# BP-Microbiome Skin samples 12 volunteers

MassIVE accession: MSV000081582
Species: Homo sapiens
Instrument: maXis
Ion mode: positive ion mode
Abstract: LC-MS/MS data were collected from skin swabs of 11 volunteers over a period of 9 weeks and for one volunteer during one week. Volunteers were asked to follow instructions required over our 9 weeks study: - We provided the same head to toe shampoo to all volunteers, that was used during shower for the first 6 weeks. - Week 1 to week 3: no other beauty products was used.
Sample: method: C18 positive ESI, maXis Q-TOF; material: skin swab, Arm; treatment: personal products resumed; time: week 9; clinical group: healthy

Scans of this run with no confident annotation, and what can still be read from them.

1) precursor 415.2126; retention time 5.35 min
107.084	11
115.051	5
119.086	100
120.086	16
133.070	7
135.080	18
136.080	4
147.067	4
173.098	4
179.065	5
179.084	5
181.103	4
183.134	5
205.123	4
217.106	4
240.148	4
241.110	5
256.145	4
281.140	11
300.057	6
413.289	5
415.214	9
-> Likely formula C24H30O6 ([M+H]+, ion C24H31O6+). Confidence 0.80.

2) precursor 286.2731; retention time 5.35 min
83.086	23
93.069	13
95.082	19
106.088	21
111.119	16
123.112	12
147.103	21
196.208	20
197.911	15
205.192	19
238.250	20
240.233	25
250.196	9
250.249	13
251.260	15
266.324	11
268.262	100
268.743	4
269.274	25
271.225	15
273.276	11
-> Assigned ions: 268.262 C17H34NO+, 240.233 C15H30NO+, 93.069 C7H9+, 83.086 C6H11+. Composition C17H36NO2+; not identified further.

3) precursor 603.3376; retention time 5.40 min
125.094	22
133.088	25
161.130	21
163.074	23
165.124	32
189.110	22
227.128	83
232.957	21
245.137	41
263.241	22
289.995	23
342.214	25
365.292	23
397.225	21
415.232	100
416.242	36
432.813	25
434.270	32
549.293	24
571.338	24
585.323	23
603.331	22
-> Assigned ions: 415.232 C21H35O8+, 245.137 C12H21O5+, 227.128 C12H19O4+. Ion formula probably C30H51O12+.

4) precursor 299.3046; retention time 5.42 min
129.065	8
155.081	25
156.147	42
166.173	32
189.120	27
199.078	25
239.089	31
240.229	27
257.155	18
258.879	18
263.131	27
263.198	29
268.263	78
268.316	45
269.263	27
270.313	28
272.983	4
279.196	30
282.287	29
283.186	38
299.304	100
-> Ion formula probably C18H39N2O+. This scan alone may not settle the call. Some main peaks are unassigned, so the spectrum may be mixed.

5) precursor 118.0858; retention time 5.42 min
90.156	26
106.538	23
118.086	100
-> Ion formula probably C5H12NO2+. This scan alone may not settle the call.

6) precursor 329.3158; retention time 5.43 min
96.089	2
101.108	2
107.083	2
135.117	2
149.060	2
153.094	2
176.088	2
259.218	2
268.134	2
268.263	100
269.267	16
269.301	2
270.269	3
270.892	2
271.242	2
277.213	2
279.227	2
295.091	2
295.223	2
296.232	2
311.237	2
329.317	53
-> Likely formula C19H40N2O2 ([M+H]+, ion C19H41N2O2+). This scan alone may not settle the call. Confidence 0.85.
Candidates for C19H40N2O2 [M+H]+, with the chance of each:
  N,N-dimethyl-3-(tetradecanoylamino)propan-1-amine oxide, CCCCCCCCCCCCCC(=O)NCCC[N+](C)(C)[O-] (24%)
  6-(2-hydroxyethylamino)-N-undecylhexanamide, CCCCCCCCCCCNC(=O)CCCCCNCCO (3%)
  not listed (73%)

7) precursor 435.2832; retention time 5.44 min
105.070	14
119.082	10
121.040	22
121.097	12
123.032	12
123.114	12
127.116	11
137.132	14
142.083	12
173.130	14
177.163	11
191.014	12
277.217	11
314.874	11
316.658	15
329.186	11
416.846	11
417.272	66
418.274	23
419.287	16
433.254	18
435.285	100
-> Ion formula probably C24H39N2O5+. This scan alone may not settle the call.

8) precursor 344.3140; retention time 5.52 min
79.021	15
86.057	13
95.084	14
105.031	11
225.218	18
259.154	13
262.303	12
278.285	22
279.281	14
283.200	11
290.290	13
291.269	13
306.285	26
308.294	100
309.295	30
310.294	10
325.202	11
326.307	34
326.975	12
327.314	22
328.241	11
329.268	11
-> Ion formula probably C20H42NO3+. Some main peaks are unassigned, so the spectrum may be mixed.

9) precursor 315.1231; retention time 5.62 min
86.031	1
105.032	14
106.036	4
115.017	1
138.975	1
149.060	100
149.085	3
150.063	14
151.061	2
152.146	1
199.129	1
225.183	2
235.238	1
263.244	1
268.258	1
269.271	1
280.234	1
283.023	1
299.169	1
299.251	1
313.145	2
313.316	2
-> Likely Diethylene glycol dibenzoate, O=C(OCCOCCOC(=O)c1ccccc1)c1ccccc1 (C18H18O5, [M+H]+). This scan alone may not settle the call. Confidence 0.87.
Candidates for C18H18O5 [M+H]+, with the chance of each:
  Diethylene glycol dibenzoate, O=C(OCCOCCOC(=O)c1ccccc1)c1ccccc1 (87%)
  not listed (13%)

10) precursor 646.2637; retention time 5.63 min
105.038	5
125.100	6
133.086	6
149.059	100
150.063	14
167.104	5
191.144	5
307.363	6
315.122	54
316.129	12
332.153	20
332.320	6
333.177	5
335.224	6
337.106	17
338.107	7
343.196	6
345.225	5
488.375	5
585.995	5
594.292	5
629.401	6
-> Likely Diethylene glycol dibenzoate, O=C(OCCOCCOC(=O)c1ccccc1)c1ccccc1 (C18H18O5, [2M+NH4]+). Another ion of the same compound would help confirm this. Confidence 0.76.

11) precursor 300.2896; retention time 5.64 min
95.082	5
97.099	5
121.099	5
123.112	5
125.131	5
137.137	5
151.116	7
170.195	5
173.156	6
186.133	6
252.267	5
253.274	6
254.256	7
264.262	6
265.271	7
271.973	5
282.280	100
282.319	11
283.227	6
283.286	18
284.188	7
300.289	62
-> Likely formula C18H37NO2 ([M+H]+, ion C18H38NO2+). Confidence 0.90.

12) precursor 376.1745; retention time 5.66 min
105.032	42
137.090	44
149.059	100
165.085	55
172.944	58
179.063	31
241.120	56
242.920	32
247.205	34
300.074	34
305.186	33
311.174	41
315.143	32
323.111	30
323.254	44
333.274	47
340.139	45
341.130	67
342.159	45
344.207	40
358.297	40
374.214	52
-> Ion formula probably C20H26NO6+. This scan alone may not settle the call. Some main peaks are unassigned, so the spectrum may be mixed.

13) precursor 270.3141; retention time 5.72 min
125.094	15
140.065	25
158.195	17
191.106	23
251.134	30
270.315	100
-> Ion formula probably C18H40N+. This scan alone may not settle the call. Some main peaks are unassigned, so the spectrum may be mixed.

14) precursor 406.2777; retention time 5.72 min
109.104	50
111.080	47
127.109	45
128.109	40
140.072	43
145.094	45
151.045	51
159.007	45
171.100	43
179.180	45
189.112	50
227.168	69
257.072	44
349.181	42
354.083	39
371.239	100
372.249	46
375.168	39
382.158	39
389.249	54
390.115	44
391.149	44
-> Composition C20H40NO7+; not identified further. This scan alone may not settle the call. Some main peaks are unassigned, so the spectrum may be mixed.

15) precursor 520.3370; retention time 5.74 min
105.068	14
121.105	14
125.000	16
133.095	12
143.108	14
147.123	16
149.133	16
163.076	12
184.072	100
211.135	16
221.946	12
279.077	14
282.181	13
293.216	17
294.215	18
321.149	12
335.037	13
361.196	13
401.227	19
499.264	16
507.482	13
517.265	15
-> Composition C26H51NO7P+; not identified further. This scan alone may not settle the call.

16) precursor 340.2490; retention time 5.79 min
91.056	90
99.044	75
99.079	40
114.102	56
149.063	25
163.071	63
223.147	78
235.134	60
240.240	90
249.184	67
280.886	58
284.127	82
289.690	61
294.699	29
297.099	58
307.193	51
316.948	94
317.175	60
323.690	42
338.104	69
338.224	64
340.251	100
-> Ion formula probably C19H34NO4+. Another ion of the same compound would help confirm this. Some main peaks are unassigned, so the spectrum may be mixed.

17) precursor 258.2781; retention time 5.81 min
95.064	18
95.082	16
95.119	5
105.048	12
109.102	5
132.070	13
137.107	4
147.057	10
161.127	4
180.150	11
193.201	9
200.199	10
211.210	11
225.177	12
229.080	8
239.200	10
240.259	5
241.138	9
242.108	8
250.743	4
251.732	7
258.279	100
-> Composition C16H36NO+; not identified further. This scan alone may not settle the call.

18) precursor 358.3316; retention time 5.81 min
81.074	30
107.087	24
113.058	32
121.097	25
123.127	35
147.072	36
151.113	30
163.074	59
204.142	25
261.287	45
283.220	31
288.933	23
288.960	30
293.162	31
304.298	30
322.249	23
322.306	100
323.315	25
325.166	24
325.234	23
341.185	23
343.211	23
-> Ion formula probably C21H44NO3+. Some main peaks are unassigned, so the spectrum may be mixed.

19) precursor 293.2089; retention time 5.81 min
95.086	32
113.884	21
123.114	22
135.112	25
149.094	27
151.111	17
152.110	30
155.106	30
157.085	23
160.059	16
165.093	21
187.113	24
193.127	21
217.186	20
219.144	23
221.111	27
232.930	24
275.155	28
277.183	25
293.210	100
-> Ion formula probably C16H30NaO3+. Another ion of the same compound would help confirm this.

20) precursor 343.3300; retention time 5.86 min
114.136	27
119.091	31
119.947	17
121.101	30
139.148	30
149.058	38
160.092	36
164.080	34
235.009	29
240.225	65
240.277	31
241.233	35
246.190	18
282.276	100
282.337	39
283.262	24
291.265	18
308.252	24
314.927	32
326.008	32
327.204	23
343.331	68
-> Ion formula probably C20H43N2O2+. This scan alone may not settle the call. Some main peaks are unassigned, so the spectrum may be mixed.

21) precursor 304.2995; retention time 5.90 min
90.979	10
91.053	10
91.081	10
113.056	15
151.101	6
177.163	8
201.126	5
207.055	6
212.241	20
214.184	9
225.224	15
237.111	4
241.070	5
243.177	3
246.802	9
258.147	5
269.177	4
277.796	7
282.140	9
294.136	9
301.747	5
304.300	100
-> Ion formula probably C21H38N+.

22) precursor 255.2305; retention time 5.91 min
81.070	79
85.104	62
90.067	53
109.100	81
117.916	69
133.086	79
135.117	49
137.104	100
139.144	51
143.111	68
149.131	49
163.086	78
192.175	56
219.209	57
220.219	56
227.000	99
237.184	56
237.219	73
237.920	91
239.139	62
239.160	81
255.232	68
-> Ion formula probably C16H31O2+. This scan alone may not settle the call. Some main peaks are unassigned, so the spectrum may be mixed.
